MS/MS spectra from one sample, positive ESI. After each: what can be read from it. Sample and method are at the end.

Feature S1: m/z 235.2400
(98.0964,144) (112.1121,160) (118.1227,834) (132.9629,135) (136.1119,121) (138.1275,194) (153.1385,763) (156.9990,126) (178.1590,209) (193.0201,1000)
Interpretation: Possibly a dimer of the ion at 118.1227. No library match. No formula scored well. Small ions: 118.1227 C6H16NO+. Retention time: 89.3 min.

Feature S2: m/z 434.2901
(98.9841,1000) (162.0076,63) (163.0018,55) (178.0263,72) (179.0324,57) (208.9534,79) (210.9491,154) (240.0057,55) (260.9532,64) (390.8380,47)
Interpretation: Ion formula probably C25H40NO5+. A better scan would help confirm this. Some main peaks are unassigned, so the spectrum may be mixed. Retention time: 90.0 min.

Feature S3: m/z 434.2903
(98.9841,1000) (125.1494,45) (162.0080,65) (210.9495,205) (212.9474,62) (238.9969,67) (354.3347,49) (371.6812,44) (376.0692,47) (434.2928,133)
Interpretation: Ion formula probably C25H40NO5+. A better scan would help confirm this. Some main peaks are unassigned, so the spectrum may be mixed. Retention time: 88.9 min.

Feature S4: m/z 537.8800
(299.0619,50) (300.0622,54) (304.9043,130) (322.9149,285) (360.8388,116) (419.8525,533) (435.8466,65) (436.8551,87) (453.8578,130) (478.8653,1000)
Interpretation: Reads as inorganic or metal-containing ion. Retention time: 88.7 min.

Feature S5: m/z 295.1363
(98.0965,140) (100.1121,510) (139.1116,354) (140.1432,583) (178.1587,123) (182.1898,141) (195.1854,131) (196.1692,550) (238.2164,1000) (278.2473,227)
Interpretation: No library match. No formula scored well. Small ions: 100.1121 C6H14N+, 98.0965 C6H12N+. Retention time: 89.7 min.

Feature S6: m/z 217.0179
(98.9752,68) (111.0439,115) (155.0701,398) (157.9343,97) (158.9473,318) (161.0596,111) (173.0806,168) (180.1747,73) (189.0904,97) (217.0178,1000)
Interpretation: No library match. No formula scored well. Retention time: 89.1 min.

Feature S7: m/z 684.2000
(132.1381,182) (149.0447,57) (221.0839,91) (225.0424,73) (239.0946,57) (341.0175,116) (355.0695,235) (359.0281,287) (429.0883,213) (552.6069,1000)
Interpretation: Reads as siloxane background ion. Retention time: 90.1 min.

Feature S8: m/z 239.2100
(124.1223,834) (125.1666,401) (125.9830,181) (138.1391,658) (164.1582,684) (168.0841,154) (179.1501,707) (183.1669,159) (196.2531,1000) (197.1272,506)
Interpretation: Composition C14H27N2O+; not identified further. A better scan would help confirm this. Some main peaks are unassigned, so the spectrum may be mixed. Retention time: 89.1 min.

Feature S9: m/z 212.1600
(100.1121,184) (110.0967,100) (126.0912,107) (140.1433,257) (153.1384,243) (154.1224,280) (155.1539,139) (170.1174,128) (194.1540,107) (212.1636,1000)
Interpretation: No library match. No formula scored well. Retention time: 89.8 min.

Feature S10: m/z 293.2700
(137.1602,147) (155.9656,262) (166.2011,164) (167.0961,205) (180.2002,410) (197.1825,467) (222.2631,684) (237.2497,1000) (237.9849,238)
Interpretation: Composition C17H33N4+; not identified further. A better scan would help confirm this. Some main peaks are unassigned, so the spectrum may be mixed. Retention time: 89.5 min.

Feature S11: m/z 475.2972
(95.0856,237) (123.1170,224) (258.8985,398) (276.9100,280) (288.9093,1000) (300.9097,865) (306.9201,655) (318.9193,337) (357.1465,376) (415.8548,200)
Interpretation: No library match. No formula scored well. Small ions: 123.1170 C9H15+, 95.0856 C7H11+. Retention time: 89.0 min.

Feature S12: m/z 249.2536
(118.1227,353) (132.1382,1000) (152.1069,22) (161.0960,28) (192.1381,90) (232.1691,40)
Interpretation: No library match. No formula scored well. Small ions: 132.1382 C7H18NO+, 118.1227 C6H16NO+. Retention time: 89.9 min.

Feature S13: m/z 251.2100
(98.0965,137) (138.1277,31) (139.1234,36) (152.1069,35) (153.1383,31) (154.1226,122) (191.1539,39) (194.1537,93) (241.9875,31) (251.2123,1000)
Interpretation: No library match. Ranked ion formulas (unconfirmed): C15H27N2O+ (77% of fragment height). If right, neutral C15H26N2O, [M+H]+. If C15H27N2O+: fragment formulas: 194.1537 C12H20NO+, 191.1539 C12H19N2+, 154.1226 C9H16NO+, 153.1383 C9H17N2+, 152.1069 C9H14NO+, 139.1234 C8H15N2+, 138.1277 C9H16N+, 98.0965 C6H12N+. Retention time: 89.3 min.

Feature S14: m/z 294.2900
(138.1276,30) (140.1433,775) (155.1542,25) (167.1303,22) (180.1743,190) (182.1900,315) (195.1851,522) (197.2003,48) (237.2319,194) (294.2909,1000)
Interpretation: C18H36N3+; most likely C18H35N3 as [M+H]+. No structure assigned. Retention time: 88.6 min.
Annotated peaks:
- 294.2909 = C18H36N3+ precursor
- 237.2319 = C15H29N2+ (C3H7N lost)
- 197.2003 = C12H25N2+ (C6H11N lost)
- 195.1851 = C12H23N2+ (C6H13N lost)
- 182.1900 = C12H24N+
- 180.1743 = C12H22N+
- 140.1433 = C9H18N+

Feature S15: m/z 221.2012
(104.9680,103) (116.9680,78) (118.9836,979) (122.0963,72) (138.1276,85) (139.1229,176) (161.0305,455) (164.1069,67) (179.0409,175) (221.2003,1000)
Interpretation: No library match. No formula scored well. Small ions: 139.1229 C8H15N2+, 138.1276 C9H16N+, 122.0963 C8H12N+. Retention time: 89.3 min.

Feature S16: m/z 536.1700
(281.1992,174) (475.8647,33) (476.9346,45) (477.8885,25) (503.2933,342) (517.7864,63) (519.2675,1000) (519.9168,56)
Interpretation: Reads as siloxane background ion. A better scan would help confirm this. Retention time: 89.7 min.

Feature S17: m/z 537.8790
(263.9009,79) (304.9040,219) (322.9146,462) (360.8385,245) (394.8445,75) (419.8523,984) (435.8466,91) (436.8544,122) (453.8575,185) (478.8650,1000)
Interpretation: Reads as inorganic or metal-containing ion. Retention time: 89.8 min.

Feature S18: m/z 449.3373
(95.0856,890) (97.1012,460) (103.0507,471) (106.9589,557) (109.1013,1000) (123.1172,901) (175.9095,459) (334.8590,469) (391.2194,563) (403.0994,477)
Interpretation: Ion formula probably C26H45N2O4+. A better scan would help confirm this. Retention time: 90.0 min.

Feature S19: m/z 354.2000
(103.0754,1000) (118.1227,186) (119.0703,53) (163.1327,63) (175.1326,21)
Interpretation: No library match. Ranked ion formulas (unconfirmed): C17H28N3O5+ (100% of fragment height). Small ions: 163.1327 C8H19O3+, 119.0703 C5H11O3+, 118.1227 C6H16NO+. Retention time: 89.2 min.

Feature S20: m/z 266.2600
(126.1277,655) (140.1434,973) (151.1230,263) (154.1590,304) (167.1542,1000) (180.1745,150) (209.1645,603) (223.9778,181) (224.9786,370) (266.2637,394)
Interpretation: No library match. No formula scored well. Small ions: 167.1542 C10H19N2+, 154.1590 C10H20N+, 151.1230 C9H15N2+, 140.1434 C9H18N+, 126.1277 C8H16N+. Retention time: 89.9 min.

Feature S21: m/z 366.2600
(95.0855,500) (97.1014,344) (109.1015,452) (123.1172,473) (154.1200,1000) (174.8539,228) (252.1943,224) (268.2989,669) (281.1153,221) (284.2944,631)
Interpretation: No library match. No formula scored well. Small ions: 123.1172 C9H15+, 109.1015 C8H13+, 97.1014 C7H13+, 95.0855 C7H11+. Retention time: 90.1 min.

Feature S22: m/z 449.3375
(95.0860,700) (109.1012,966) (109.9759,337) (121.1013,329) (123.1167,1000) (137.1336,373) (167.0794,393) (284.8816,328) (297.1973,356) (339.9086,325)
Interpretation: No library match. No formula scored well. Small ions: 123.1167 C9H15+, 121.1013 C9H13+, 109.1012 C8H13+, 95.0860 C7H11+. Retention time: 88.9 min.

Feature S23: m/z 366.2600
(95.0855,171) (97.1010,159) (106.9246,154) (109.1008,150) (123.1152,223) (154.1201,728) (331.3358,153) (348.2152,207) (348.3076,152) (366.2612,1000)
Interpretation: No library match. No formula scored well. Small ions: 109.1008 C8H13+, 97.1010 C7H13+, 95.0855 C7H11+. Retention time: 89.0 min.

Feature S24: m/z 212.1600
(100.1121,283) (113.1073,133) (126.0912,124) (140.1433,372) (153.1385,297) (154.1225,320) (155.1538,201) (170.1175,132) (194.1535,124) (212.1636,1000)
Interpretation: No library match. No formula scored well. Retention time: 88.6 min.

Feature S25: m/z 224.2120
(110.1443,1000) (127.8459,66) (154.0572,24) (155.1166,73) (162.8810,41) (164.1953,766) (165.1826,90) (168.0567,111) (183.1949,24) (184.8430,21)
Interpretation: Composition C13H26N3+; not identified further. A better scan would help confirm this. Some main peaks are unassigned, so the spectrum may be mixed. Retention time: 90.0 min.

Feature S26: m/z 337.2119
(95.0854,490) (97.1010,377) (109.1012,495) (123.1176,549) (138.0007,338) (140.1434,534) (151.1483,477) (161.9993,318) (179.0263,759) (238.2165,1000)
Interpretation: Ion formula probably C18H29N2O4+. Retention time: 89.1 min.
Annotated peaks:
- 238.2165 = C15H28NO+ (C3HNO3 lost)
- 151.1483 = C11H19+
- 140.1434 = C9H18N+
- 123.1176 = C9H15+
- 109.1012 = C8H13+
- 97.1010 = C7H13+
- 95.0854 = C7H11+

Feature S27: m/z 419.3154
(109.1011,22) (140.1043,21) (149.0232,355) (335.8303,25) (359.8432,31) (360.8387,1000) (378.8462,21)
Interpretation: Ion formula probably C26H43O4+. A better scan would help confirm this. Some main peaks are unassigned, so the spectrum may be mixed. Retention time: 89.0 min.

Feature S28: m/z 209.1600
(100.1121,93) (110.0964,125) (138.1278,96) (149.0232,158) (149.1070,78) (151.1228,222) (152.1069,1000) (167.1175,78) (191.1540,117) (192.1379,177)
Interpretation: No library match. No formula scored well. Retention time: 89.2 min.

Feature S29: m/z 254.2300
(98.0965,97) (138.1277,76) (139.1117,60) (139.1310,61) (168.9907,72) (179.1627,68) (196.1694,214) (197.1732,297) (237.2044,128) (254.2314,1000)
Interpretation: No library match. No formula scored well. Losses from the precursor: NH3 to 237.2044. Retention time: 88.8 min.

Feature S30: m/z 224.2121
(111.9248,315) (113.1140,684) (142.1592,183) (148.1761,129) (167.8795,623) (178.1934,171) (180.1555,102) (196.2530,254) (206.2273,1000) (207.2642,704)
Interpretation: Composition C13H26N3+; not identified further. A better scan would help confirm this. Some main peaks are unassigned, so the spectrum may be mixed. Retention time: 88.9 min.

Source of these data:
Organism or sample type: Homo sapiens
Acquired on: LTQ Orbitrap Velos
Time: 12 h
Material: primary human airway epithelial cells
Treatment: mock infection
Method: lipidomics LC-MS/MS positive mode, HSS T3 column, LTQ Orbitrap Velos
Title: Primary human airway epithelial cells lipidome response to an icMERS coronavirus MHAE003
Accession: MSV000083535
